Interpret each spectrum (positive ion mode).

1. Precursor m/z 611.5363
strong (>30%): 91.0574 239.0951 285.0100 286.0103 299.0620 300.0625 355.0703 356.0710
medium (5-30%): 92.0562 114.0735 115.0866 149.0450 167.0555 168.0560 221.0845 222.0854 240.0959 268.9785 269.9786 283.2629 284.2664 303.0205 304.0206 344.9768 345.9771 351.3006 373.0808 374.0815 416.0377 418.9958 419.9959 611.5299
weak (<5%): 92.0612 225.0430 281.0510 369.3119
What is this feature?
Composition C36H71N2O5+; not identified further. A better scan would help confirm this. Much of the strong signal is not assigned to this ion. Retention 724 s.

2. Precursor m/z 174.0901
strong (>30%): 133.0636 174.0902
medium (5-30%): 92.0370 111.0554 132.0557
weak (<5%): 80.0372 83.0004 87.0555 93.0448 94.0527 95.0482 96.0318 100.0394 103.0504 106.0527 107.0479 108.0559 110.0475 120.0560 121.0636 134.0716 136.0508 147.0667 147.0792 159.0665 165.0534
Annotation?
Small ions: 132.0557 C7H6N3+. Retention 724 s.

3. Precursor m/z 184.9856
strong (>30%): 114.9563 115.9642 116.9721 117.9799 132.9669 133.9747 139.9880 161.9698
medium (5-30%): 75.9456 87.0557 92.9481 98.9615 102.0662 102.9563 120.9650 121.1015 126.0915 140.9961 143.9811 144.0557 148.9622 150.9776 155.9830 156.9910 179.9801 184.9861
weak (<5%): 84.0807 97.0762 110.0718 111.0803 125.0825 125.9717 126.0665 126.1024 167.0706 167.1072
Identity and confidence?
Likely inorganic or metal-containing ion. Retention 724 s.

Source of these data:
Instrument: Q Exactive
This injection: run type: blank
Dataset: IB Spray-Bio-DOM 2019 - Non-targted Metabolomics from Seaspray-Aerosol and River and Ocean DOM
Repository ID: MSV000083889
